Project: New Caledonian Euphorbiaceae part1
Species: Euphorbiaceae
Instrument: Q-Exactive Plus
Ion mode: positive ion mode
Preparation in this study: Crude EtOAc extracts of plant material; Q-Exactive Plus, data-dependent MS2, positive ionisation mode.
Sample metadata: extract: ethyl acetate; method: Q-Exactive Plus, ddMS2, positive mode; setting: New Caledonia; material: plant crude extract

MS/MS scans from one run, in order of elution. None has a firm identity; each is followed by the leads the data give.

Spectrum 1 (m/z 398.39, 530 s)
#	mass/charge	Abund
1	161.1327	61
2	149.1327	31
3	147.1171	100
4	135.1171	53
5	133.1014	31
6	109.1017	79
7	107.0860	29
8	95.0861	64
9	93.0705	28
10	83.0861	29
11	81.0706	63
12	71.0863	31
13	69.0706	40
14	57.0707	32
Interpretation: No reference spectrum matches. No confident formula. Low-mass fragments fit 161.1327 C12H17+, 149.1327 C11H17+, 109.1017 C8H13+, 107.0860 C8H11+, 95.0861 C7H11+, 93.0705 C7H9+, 83.0861 C6H11+, 81.0706 C6H9+, 71.0863 C5H11+, 69.0706 C5H9+, 57.0707 C4H9+.

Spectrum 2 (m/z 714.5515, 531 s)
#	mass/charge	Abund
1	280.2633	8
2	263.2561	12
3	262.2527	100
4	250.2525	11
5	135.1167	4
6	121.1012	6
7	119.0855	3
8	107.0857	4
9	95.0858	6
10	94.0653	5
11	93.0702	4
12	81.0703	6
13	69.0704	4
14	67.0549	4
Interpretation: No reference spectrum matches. No confident formula. Low-mass fragments fit 95.0858 C7H11+, 94.0653 C6H8N+, 81.0703 C6H9+.

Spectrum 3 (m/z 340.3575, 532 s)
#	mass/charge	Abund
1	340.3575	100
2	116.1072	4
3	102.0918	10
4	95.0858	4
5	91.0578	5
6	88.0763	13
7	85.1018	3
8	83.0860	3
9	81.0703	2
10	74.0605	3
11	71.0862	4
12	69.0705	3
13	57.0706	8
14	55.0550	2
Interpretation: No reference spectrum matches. No confident formula. Low-mass fragments fit 116.1072 C6H14NO+, 102.0918 C5H12NO+, 95.0858 C7H11+, 88.0763 C4H10NO+, 85.1018 C6H13+, 83.0860 C6H11+, 81.0703 C6H9+, 74.0605 C3H8NO+, 71.0862 C5H11+, 69.0705 C5H9+, 57.0706 C4H9+, 55.0550 C4H7+.

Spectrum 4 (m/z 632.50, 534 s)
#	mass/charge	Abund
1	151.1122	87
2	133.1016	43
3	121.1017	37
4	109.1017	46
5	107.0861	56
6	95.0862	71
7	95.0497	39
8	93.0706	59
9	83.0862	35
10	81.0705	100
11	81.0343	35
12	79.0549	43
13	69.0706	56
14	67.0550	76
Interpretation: Ion formula probably C39H67O6+.

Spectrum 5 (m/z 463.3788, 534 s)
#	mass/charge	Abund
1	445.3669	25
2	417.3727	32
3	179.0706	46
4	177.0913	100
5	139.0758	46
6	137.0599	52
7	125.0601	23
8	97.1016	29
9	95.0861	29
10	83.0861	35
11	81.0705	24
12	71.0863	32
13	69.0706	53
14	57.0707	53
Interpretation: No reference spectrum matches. No confident formula. Low-mass fragments fit 125.0601 C7H9O2+, 97.1016 C7H13+, 95.0861 C7H11+, 83.0861 C6H11+, 81.0705 C6H9+, 71.0863 C5H11+, 69.0706 C5H9+.

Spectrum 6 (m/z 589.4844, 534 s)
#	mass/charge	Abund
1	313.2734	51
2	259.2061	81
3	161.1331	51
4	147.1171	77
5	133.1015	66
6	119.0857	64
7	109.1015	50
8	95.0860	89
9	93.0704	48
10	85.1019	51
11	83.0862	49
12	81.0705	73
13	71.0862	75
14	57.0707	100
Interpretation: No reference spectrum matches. No confident formula. Low-mass fragments fit 161.1331 C12H17+, 119.0857 C9H11+, 109.1015 C8H13+, 95.0860 C7H11+, 93.0704 C7H9+, 85.1019 C6H13+, 83.0862 C6H11+, 81.0705 C6H9+, 71.0862 C5H11+, 57.0707 C4H9+.

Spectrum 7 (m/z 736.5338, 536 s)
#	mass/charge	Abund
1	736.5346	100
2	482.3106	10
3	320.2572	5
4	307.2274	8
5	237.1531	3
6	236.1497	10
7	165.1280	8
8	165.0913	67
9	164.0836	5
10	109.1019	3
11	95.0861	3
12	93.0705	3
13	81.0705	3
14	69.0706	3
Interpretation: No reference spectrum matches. No confident formula. Low-mass fragments fit 165.1280 C11H17O+, 95.0861 C7H11+.

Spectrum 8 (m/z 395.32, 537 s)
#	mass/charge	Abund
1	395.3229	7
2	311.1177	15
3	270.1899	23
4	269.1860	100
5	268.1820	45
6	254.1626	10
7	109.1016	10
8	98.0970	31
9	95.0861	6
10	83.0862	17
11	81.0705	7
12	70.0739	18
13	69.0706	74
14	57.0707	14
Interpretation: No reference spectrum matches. No confident formula. Low-mass fragments fit 109.1016 C8H13+, 98.0970 C6H12N+, 95.0861 C7H11+, 83.0862 C6H11+, 81.0705 C6H9+, 69.0706 C5H9+, 57.0707 C4H9+.

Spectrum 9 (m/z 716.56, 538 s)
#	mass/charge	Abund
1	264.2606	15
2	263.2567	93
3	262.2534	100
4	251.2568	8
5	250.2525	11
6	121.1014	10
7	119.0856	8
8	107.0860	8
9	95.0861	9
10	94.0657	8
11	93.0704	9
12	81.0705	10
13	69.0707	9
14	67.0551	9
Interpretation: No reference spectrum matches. No confident formula. Low-mass fragments fit 119.0856 C9H11+, 107.0860 C8H11+, 95.0861 C7H11+, 94.0657 C6H8N+, 93.0704 C7H9+, 81.0705 C6H9+, 69.0707 C5H9+, 67.0551 C5H7+.

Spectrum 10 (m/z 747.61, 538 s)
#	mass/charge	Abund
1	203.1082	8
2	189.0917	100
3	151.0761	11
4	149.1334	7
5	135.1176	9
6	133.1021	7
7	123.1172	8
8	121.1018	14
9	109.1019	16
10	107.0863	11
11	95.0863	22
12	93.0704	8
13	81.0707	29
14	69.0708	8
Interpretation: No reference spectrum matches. No confident formula. Low-mass fragments fit 151.0761 C9H11O2+, 149.1334 C11H17+, 109.1019 C8H13+, 107.0863 C8H11+, 95.0863 C7H11+, 93.0704 C7H9+, 81.0707 C6H9+.

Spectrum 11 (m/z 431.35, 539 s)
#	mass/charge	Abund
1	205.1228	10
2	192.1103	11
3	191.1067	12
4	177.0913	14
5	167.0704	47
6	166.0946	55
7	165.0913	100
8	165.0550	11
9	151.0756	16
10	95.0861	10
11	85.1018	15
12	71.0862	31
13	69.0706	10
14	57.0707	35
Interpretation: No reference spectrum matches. No confident formula. Low-mass fragments fit 95.0861 C7H11+, 85.1018 C6H13+, 71.0862 C5H11+, 69.0706 C5H9+, 57.0707 C4H9+.

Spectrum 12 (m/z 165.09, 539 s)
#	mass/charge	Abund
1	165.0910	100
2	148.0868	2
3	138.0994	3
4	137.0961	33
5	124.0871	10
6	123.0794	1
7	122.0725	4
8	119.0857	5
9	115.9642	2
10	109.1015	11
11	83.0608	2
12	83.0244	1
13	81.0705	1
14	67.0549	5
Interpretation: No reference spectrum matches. No confident formula. Low-mass fragments fit 137.0961 C9H13O+, 124.0871 C6H10N3+, 119.0857 C9H11+, 109.1015 C8H13+, 67.0549 C5H7+.

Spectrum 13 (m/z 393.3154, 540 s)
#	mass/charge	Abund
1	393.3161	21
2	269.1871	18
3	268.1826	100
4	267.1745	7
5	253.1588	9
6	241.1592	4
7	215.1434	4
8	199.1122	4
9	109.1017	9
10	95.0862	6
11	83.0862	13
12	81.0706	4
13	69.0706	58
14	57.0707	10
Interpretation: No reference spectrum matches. No confident formula. Low-mass fragments fit 109.1017 C8H13+, 95.0862 C7H11+, 83.0862 C6H11+, 69.0706 C5H9+.

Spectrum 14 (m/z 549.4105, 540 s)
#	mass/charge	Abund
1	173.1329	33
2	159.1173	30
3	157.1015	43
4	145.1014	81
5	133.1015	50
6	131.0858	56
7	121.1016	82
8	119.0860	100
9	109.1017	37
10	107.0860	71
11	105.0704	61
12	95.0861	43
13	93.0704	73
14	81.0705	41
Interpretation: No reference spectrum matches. No confident formula. Low-mass fragments fit 173.1329 C13H17+, 159.1173 C12H15+, 157.1015 C12H13+, 145.1014 C11H13+, 131.0858 C10H11+, 119.0860 C9H11+, 109.1017 C8H13+, 107.0860 C8H11+, 105.0704 C8H9+, 95.0861 C7H11+, 93.0704 C7H9+, 81.0705 C6H9+.

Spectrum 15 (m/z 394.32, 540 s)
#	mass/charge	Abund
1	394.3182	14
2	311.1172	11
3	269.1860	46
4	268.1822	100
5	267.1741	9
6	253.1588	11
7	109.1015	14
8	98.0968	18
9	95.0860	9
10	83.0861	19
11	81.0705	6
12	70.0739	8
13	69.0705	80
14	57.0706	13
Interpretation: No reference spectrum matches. No confident formula. Low-mass fragments fit 109.1015 C8H13+, 98.0968 C6H12N+, 95.0860 C7H11+, 83.0861 C6H11+, 81.0705 C6H9+, 69.0705 C5H9+, 57.0706 C4H9+.

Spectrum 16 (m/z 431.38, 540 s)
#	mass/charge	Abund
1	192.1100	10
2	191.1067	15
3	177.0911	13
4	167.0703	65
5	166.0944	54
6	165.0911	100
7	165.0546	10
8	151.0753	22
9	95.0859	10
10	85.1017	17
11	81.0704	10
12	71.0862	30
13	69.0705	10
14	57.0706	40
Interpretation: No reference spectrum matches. No confident formula. Low-mass fragments fit 95.0859 C7H11+, 85.1017 C6H13+, 81.0704 C6H9+, 71.0862 C5H11+, 69.0705 C5H9+, 57.0706 C4H9+.

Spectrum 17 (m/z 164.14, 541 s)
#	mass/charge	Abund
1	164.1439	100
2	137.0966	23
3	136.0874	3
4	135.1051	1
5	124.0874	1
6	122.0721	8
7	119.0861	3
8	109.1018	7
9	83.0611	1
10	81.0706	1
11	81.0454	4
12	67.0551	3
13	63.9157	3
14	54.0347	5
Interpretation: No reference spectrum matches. No confident formula.

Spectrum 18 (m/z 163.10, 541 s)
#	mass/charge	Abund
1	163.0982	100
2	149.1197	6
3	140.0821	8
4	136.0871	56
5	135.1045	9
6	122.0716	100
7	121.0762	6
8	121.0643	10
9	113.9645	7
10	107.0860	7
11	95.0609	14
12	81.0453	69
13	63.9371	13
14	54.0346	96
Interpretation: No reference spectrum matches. No confident formula. Low-mass fragments fit 136.0871 C7H10N3+, 122.0716 C6H8N3+, 121.0762 C7H9N2+, 107.0860 C8H11+, 95.0609 C5H7N2+, 81.0453 C4H5N2+, 54.0346 C3H4N+.

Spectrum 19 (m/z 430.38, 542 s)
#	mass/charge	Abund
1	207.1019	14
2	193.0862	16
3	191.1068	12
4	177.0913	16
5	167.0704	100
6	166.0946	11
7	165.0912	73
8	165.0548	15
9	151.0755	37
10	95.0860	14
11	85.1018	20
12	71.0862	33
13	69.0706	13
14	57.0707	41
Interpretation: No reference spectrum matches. No confident formula. Low-mass fragments fit 95.0860 C7H11+, 85.1018 C6H13+, 71.0862 C5H11+, 69.0706 C5H9+, 57.0707 C4H9+.

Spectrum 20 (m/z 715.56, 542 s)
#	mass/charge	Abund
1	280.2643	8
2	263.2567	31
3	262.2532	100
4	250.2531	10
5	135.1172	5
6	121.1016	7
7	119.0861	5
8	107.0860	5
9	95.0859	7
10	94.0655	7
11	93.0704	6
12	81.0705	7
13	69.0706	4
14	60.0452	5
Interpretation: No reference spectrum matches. No confident formula. Low-mass fragments fit 95.0859 C7H11+, 94.0655 C6H8N+, 93.0704 C7H9+, 81.0705 C6H9+.

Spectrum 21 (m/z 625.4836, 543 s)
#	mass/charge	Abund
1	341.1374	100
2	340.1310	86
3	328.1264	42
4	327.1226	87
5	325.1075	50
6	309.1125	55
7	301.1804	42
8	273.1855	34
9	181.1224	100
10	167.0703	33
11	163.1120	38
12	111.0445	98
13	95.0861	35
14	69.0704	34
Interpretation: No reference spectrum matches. No confident formula. Low-mass fragments fit 163.1120 C11H15O+, 111.0445 C6H7O2+, 95.0861 C7H11+, 69.0704 C5H9+.

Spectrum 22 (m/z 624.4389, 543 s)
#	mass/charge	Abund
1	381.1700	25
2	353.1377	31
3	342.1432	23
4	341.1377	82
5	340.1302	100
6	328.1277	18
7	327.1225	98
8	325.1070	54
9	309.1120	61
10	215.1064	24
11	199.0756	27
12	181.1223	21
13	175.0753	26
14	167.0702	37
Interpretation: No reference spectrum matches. No confident formula.

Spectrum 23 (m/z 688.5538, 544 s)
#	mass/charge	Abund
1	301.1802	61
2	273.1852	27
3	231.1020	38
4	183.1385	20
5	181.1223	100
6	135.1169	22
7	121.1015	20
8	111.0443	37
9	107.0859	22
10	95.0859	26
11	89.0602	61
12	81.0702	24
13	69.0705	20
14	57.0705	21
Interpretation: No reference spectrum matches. No confident formula. Low-mass fragments fit 111.0443 C6H7O2+, 107.0859 C8H11+, 95.0859 C7H11+, 89.0602 C4H9O2+, 81.0702 C6H9+, 69.0705 C5H9+, 57.0705 C4H9+. Possible markers: 89.0602 (polyethylene glycol unit).

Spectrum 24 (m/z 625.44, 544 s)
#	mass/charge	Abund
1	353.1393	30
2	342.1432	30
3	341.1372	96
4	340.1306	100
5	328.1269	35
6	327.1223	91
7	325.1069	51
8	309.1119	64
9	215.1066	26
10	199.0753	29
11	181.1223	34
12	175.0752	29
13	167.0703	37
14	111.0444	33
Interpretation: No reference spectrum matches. No confident formula. Low-mass fragments fit 111.0444 C6H7O2+.

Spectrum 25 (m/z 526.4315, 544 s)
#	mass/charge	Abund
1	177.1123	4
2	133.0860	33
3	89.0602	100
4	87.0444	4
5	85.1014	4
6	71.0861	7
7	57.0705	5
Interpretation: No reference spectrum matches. No confident formula. Low-mass fragments fit 89.0602 C4H9O2+, 71.0861 C5H11+. Possible markers: 89.0602 (polyethylene glycol unit).

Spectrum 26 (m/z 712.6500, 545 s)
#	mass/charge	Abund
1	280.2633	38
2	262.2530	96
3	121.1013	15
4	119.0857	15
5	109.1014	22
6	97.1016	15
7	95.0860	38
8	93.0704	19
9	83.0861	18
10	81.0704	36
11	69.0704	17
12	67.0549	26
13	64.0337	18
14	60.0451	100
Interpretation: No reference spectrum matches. No confident formula. Low-mass fragments fit 119.0857 C9H11+, 109.1014 C8H13+, 97.1016 C7H13+, 95.0860 C7H11+, 93.0704 C7H9+, 83.0861 C6H11+, 81.0704 C6H9+, 69.0704 C5H9+, 67.0549 C5H7+, 60.0451 C2H6NO+.

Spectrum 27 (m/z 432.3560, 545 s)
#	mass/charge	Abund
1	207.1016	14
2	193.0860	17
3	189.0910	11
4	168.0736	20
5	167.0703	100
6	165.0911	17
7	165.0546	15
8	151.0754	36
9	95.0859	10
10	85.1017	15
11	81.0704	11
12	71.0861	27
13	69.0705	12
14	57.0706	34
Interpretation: Ion formula probably C28H47O3+. The selected precursor is its M+1 isotope peak.

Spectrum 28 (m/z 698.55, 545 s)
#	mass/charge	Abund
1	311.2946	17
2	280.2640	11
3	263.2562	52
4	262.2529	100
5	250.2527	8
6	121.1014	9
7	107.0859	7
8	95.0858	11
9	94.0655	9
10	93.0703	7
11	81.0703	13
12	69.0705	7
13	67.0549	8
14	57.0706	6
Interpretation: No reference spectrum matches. No confident formula. Low-mass fragments fit 107.0859 C8H11+, 95.0858 C7H11+, 94.0655 C6H8N+, 93.0703 C7H9+, 81.0703 C6H9+, 69.0705 C5H9+, 67.0549 C5H7+, 57.0706 C4H9+.

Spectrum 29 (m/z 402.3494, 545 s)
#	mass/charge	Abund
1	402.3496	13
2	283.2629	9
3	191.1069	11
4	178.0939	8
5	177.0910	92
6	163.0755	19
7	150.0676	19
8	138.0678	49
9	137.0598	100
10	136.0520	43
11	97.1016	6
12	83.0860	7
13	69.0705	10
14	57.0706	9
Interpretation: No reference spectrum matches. No confident formula. Low-mass fragments fit 97.1016 C7H13+, 83.0860 C6H11+, 69.0705 C5H9+, 57.0706 C4H9+.
